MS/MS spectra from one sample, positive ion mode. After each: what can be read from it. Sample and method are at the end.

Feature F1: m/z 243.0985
82.105; 2 / 84.077; 5 / 86.095; 16 / 87.099; 4 / 99.044; 5 "C5H7O2+ loss of C5H8N2O3" / 116.074; 5 / 117.055; 24 "C5H9O3+ loss of C5H6N2O2" / 127.050; 100 "C5H7N2O2+ loss of C5H8O3" / 128.054; 4 / 129.102; 5 "C6H13N2O+ loss of C4H2O4" / 130.086; 4 / 132.100; 3 / 143.120; 2 / 147.113; 2 / 158.089; 4 / 175.118; 7 / 193.112; 3 / 197.128; 5 / 211.115; 3 / 215.111; 3 / 215.138; 3 / 219.131; 3
ID: C10H15N2O5+; most likely C10H14N2O5 as [M+H]+. No structure assigned. A better scan would help confirm this. (p = 0.76). Eluted at 1.6 min.

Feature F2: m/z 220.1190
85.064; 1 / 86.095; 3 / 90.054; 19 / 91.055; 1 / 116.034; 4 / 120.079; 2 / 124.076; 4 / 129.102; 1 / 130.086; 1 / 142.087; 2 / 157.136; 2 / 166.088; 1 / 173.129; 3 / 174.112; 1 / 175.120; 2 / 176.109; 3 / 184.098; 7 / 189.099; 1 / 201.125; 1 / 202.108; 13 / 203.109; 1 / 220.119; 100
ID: Composition C9H18NO5+; not identified further. A better scan would help confirm this. Eluted at 1.7 min.

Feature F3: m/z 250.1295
84.043; 6 / 84.079; 7 / 86.094; 8 / 98.059; 6 "C5H8NO+ loss of C5H12O5" / 110.070; 4 / 120.080; 5 "C8H10N+ loss of C2H10O6" / 126.056; 51 / 127.056; 6 / 129.101; 5 / 132.079; 4 / 136.061; 5 "C4H10NO4+ loss of C6H10O2" / 137.047; 14 "C7H7NO2+•" / 138.054; 14 "C7H8NO2+ loss of C3H12O4" / 144.065; 20 "C6H10NO3+ loss of C4H10O3" / 148.097; 7 "C6H14NO3+ loss of C4H6O3" / 150.061; 5 / 168.065; 14 "C8H10NO3+ loss of C2H10O3" / 183.111; 3 / 186.076; 46 "C8H12NO4+ loss of C2H8O2" / 187.081; 4 / 204.087; 100 "C8H14NO5+ loss of C2H6O" / 250.130; 13 "C10H20NO6+ (precursor)"
ID: Tentatively CCOC1OC(CO)C(O)C(O)C1NC(C)=O (C10H19NO6, [M+H]+). Class: Organooxygen compounds. (p = 0.60). Eluted at 1.6 min.
Structure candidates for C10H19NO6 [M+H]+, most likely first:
  CCOC1OC(CO)C(O)C(O)C1NC(C)=O 0.60
  other 0.40

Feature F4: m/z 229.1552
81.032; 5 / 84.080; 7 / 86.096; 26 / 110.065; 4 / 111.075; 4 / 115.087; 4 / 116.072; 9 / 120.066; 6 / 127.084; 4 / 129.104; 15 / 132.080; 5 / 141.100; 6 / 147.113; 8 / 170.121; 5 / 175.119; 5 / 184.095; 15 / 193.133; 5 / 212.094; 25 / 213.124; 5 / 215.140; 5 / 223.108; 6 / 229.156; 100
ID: Ion formula probably C11H21N2O3+. Possibly formed in the source. Eluted at 1.6 min.

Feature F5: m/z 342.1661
84.079; 6 / 102.055; 5 "C4H8NO2+" / 110.074; 7 / 116.069; 29 / 118.086; 8 "C5H12NO2+" / 129.101; 10 / 136.075; 10 / 181.095; 7 / 193.094; 6 / 197.132; 6 / 199.108; 40 "C9H15N2O3+ loss of C6H9NO3" / 207.119; 6 / 209.093; 7 "C10H13N2O3+ loss of C5H11NO3" / 227.103; 85 "C10H15N2O4+ loss of C5H9NO2" / 228.106; 16 / 244.133; 7 / 271.158; 7 / 325.188; 8 / 326.167; 6 / 336.188; 5 / 340.208; 5 / 342.166; 100 "C15H24N3O6+ (precursor)"
ID: Ion formula probably C15H24N3O6+. A better scan would help confirm this. (p = 0.70). Eluted at 1.6 min.

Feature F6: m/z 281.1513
84.077; 6 / 86.094; 9 / 110.071; 19 / 120.083; 12 / 129.100; 13 / 136.075; 100 "C8H10NO+ loss of C6H11NO3" / 137.047; 7 / 137.076; 15 / 140.072; 6 / 147.111; 8 / 156.078; 5 / 166.075; 7 / 175.118; 10 / 182.084; 8 / 200.135; 5 / 234.109; 8 / 235.146; 7 / 244.167; 6 / 263.122; 6 / 264.122; 9 "C14H18NO4+ loss of NH3" / 271.143; 7 / 281.151; 53 "C14H21N2O4+ (precursor)"
ID: Tentatively Tyrosyl-Valine, CC(C)C(NC(=O)C(N)Cc1ccc(O)cc1)C(=O)O or a related isomer (C14H20N2O4, [M+H]+). A better scan would help confirm this. (p = 0.59). Eluted at 1.7 min.
Structure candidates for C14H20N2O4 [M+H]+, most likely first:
  Tyrosyl-Valine, CC(C)C(NC(=O)C(N)Cc1ccc(O)cc1)C(=O)O 0.20
  CCCC(NC(=O)C(N)Cc1ccc(O)cc1)C(=O)O (in silico) 0.05
  CCCC(N)C(=O)NC(Cc1ccc(O)cc1)C(=O)O 0.03
  other 0.72

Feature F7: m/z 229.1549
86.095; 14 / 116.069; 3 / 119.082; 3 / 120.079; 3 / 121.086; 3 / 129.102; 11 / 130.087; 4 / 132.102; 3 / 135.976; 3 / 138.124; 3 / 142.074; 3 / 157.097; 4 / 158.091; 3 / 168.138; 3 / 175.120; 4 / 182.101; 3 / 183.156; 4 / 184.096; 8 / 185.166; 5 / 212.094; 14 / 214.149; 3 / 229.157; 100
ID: Precursor loses C2H7N to 184.096. Small ions: 157.097 C7H13N2O2+, 130.087 C6H12NO2+, 121.086 C5H13O3+. Eluted at 1.6 min.

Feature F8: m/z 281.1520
86.095; 25 / 110.070; 14 / 119.049; 9 "C8H7O+ loss of C6H14N2O3" / 120.080; 27 "C8H10N+ loss of C6H11NO4" / 129.100; 19 / 136.076; 100 "C8H10NO+ loss of C6H11NO3" / 137.045; 22 / 137.077; 13 / 147.111; 11 / 150.082; 11 / 156.075; 8 / 175.122; 20 "C11H15N2+ loss of C3H6O4" / 182.080; 9 / 216.102; 10 "C13H14NO2+ loss of CH7NO2" / 217.106; 8 / 232.141; 8 / 234.114; 34 "C13H16NO3+ loss of CH5NO" / 262.108; 32 / 272.159; 12 / 276.154; 9 / 279.216; 9 / 281.151; 81 "C14H21N2O4+ (precursor)"
ID: C14H21N2O4+; most likely C14H20N2O4 as [M+H]+. No structure assigned. A better scan would help confirm this. (p = 0.82). Eluted at 1.6 min.
Structure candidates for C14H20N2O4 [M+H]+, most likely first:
  Tyrosyl-Valine, CC(C)C(NC(=O)C(N)Cc1ccc(O)cc1)C(=O)O 0.15
  CCCC(NC(=O)C(N)Cc1ccc(O)cc1)C(=O)O (in silico) 0.04
  CCCC(N)C(=O)NC(Cc1ccc(O)cc1)C(=O)O 0.04
  other 0.77

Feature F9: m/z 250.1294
84.044; 11 "C4H6NO+ loss of C6H14O5" / 84.079; 9 / 86.095; 13 / 98.059; 7 "C5H8NO+ loss of C5H12O5" / 99.045; 5 "C5H7O2+ loss of C5H13NO4" / 110.071; 13 / 126.055; 50 "C6H8NO2+ loss of C4H12O4" / 130.086; 5 "C6H12NO2+ loss of C4H8O4" / 136.063; 13 / 137.045; 15 "C4H9O5+ loss of C6H11NO" / 138.055; 21 "C7H8NO2+ loss of C3H12O4" / 144.067; 27 / 148.095; 6 / 168.068; 11 / 175.121; 4 / 186.076; 38 "C8H12NO4+ loss of C2H8O2" / 187.082; 5 / 187.105; 5 / 201.130; 6 / 204.086; 100 "C8H14NO5+ loss of C2H6O" / 205.088; 8 / 250.130; 12 "C10H20NO6+ (precursor)"
ID: Tentatively CCOC1OC(CO)C(O)C(O)C1NC(C)=O (C10H19NO6, [M+H]+). (p = 0.59). Eluted at 1.5 min.
Structure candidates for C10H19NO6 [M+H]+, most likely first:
  CCOC1OC(CO)C(O)C(O)C1NC(C)=O 0.59
  other 0.41

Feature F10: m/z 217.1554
84.081; 11 "C5H10N+ loss of C5H11NO3" / 100.074; 4 / 118.088; 11 / 119.049; 3 / 129.104; 7 / 130.083; 3 / 136.074; 3 / 147.112; 3 "C6H15N2O2+ loss of C4H6O" / 154.122; 17 "C9H16NO+ loss of CH5NO2" / 155.973; 4 / 157.138; 4 / 162.058; 4 / 170.124; 3 / 171.062; 3 / 173.169; 3 / 175.121; 9 / 186.171; 5 / 192.977; 4 / 198.092; 3 / 200.129; 73 "C10H18NO3+ loss of NH3" / 201.131; 4 / 217.156; 100 "C10H21N2O3+ (precursor)"
ID: C10H21N2O3+; most likely C10H20N2O3 as [M+H]+. No structure assigned. A better scan would help confirm this. (p = 0.93). Eluted at 1.5 min.
Structure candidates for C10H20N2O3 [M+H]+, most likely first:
  2-(5-aminopentanoylamino)-3-methylbutanoic acid, CC(C)C(NC(=O)CCCCN)C(=O)O 0.17
  other 0.83

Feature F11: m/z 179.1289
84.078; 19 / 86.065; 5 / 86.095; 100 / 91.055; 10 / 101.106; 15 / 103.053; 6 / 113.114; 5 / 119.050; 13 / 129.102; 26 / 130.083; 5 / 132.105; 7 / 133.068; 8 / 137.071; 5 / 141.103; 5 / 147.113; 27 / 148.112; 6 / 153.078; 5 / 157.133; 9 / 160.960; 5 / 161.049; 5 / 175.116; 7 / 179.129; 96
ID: Small ions: 148.112 C10H14N+. Eluted at 1.6 min.

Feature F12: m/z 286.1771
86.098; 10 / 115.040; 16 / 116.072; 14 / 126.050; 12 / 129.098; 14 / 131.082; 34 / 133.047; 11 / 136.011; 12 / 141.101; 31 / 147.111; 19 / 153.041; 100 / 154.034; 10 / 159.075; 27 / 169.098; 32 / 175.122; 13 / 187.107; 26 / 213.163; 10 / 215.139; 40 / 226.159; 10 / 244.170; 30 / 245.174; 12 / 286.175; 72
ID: Composition C13H24N3O4+; not identified further. A better scan would help confirm this. Eluted at 1.5 min.

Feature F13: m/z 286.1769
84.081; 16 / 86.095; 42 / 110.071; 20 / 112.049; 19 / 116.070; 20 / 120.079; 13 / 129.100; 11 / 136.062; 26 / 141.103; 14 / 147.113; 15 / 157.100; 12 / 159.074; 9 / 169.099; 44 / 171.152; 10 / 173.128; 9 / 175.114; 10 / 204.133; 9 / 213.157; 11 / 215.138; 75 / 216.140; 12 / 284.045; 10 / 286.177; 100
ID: Composition C13H24N3O4+; not identified further. A better scan would help confirm this. Eluted at 1.6 min.

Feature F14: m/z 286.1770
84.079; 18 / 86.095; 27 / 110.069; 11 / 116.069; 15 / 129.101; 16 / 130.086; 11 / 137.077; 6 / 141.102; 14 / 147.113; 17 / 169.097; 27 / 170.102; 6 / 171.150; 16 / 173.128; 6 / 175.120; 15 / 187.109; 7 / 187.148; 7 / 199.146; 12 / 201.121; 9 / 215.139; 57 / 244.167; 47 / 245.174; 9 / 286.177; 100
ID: C13H24N3O4+; most likely C13H23N3O4 as [M+H]+. No structure assigned. Eluted at 1.7 min.

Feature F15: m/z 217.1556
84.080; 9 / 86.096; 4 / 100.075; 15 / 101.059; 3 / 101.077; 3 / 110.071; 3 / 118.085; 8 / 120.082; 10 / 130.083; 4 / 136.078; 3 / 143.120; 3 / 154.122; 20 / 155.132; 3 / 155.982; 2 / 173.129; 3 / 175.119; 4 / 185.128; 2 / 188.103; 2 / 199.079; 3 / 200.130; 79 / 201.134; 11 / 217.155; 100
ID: Composition C10H21N2O3+; not identified further. A better scan would help confirm this. Eluted at 1.6 min.

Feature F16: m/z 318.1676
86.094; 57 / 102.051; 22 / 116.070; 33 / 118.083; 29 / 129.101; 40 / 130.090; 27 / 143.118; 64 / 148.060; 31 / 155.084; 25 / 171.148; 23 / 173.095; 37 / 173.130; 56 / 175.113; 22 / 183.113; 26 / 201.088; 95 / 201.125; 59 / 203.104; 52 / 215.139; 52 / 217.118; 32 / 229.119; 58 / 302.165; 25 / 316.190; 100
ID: Small ions: 116.070 C5H10NO2+. Eluted at 1.6 min.

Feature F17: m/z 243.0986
81.031; 3 / 84.080; 9 "C5H10N+ loss of C5H5NO5" / 86.096; 15 "C5H12N+ loss of C5H3NO5" / 99.041; 5 / 110.024; 5 "C5H4NO2+ loss of C5H11NO3" / 117.053; 21 / 120.078; 3 / 127.050; 100 "C5H7N2O2+ loss of C5H8O3" / 128.054; 6 / 129.102; 9 "C6H13N2O+ loss of C4H2O4" / 130.088; 8 / 132.101; 6 / 147.114; 14 / 175.118; 6 / 181.100; 4 / 185.110; 5 / 187.108; 5 "C8H15N2O3+ loss of C2O2" / 188.101; 3 / 197.133; 6 / 204.139; 4 / 211.148; 3 / 235.123; 4
ID: C10H15N2O5+; most likely C10H14N2O5 as [M+H]+. No structure assigned. A better scan would help confirm this. (p = 0.76). Eluted at 1.6 min.

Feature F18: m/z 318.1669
86.094; 28 / 102.054; 39 / 118.084; 20 / 129.064; 18 / 129.103; 16 "C6H13N2O+ loss of C7H11NO5" / 143.118; 41 "C7H15N2O+ loss of C6H9NO5" / 147.116; 15 / 148.058; 26 / 171.114; 27 "C8H15N2O2+ loss of C5H9NO4" / 173.094; 79 "C10H11N3+•" / 173.128; 48 "C8H17N2O2+ loss of C5H7NO4" / 186.092; 23 "C12H12NO+ loss of CH12N2O5" / 200.140; 17 "C9H18N3O2+ loss of C4H6O4" / 201.086; 100 "C8H13N2O4+ loss of C5H11NO2" / 201.122; 51 "C9H17N2O3+ loss of C4H7NO3" / 202.092; 18 / 225.126; 18 / 228.135; 19 "C10H18N3O3+ loss of C3H6O3" / 229.120; 32 "C13H15N3O+•" / 300.152; 35 / 316.186; 53 / 318.166; 30 "C13H24N3O6+ (precursor)"
ID: C13H24N3O6+; most likely C13H23N3O6 as [M+H]+. No structure assigned. A better scan would help confirm this. (p = 0.93). Eluted at 1.6 min.

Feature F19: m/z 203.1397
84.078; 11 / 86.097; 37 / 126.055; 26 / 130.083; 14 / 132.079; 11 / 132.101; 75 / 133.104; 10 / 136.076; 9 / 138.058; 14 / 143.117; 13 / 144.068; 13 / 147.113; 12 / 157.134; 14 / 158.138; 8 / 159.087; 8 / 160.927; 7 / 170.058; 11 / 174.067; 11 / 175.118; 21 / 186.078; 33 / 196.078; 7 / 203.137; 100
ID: Precursor loses CH2O2 to 157.134, C2H4O2 to 143.117. Small ions: 86.097 C5H12N+. Often a marker: 86.097 (leucine or isoleucine immonium); isomers are possible. Eluted at 1.6 min.

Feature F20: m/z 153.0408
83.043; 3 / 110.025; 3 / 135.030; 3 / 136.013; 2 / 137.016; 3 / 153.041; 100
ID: C5H5N4O2+; most likely C5H4N4O2 as [M+H]+. No structure assigned. Eluted at 1.6 min.

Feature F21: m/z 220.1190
85.064; 3 "C5H9O+ loss of C4H9NO4" / 86.093; 3 / 90.053; 18 / 95.049; 2 "C6H7O+ loss of C3H11NO4" / 98.023; 3 "C4H4NO2+ loss of C5H14O3" / 103.076; 3 "C5H11O2+ loss of C4H7NO3" / 115.088; 2 / 116.036; 2 / 118.086; 2 "C5H12NO2+ loss of C4H6O3" / 120.080; 6 "C8H10N+ loss of CH8O5" / 124.074; 3 / 133.103; 1 / 136.076; 3 "C8H10NO+ loss of CH8O4" / 142.085; 4 / 147.111; 2 / 160.095; 2 / 173.130; 1 / 175.118; 3 / 184.096; 8 "C9H14NO3+ loss of 2 H2O" / 202.108; 15 "C9H16NO4+ loss of H2O" / 213.135; 2 / 220.118; 100 "C9H18NO5+ (precursor)"
ID: C9H18NO5+; most likely C9H17NO5 as [M+H]+. No structure assigned. A better scan would help confirm this. (p = 0.74). Eluted at 1.7 min.
Structure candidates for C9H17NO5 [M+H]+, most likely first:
  pantothenic acid, CC(C)(CO)C(O)C(=O)NCCC(=O)O 0.32
  2-[(2,4-dihydroxy-3,3-dimethylbutanoyl)amino]propanoic acid, CC(NC(=O)C(O)C(C)(C)CO)C(=O)O 0.03
  other 0.65

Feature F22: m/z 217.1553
84.079; 7 / 86.097; 6 "C5H12N+ loss of C5H9NO3" / 100.074; 10 / 117.072; 4 / 118.085; 10 / 120.080; 12 "C8H10N+ loss of C2H11NO3" / 129.101; 3 / 130.067; 5 / 132.957; 3 / 147.113; 6 "C6H15N2O2+ loss of C4H6O" / 154.078; 3 / 154.121; 16 / 155.127; 4 / 158.091; 4 / 159.091; 5 / 175.118; 3 / 180.041; 3 / 189.099; 4 / 200.075; 4 / 200.128; 79 "C10H18NO3+ loss of NH3" / 201.130; 5 / 217.154; 100 "C10H21N2O3+ (precursor)"
ID: C10H21N2O3+; most likely C10H20N2O3 as [M+H]+. No structure assigned. A better scan would help confirm this. (p = 0.93). Eluted at 1.6 min.
Structure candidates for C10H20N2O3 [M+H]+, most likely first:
  2-(5-aminopentanoylamino)-3-methylbutanoic acid, CC(C)C(NC(=O)CCCCN)C(=O)O 0.17
  other 0.83

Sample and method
Organism or sample type: Mus musculus
MS platform: maXis
Study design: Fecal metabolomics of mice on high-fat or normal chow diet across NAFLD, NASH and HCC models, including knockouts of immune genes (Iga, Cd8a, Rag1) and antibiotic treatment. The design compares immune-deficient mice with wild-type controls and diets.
Health: obese no IgA
Material: feces
Antibiotics: none
Strain: C57Bl/6
Time: 11 months
Method: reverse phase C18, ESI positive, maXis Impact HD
Genotype: Iga knockout
Extract: ethanol-water (9:1)
Treatment: high-fat diet
Study: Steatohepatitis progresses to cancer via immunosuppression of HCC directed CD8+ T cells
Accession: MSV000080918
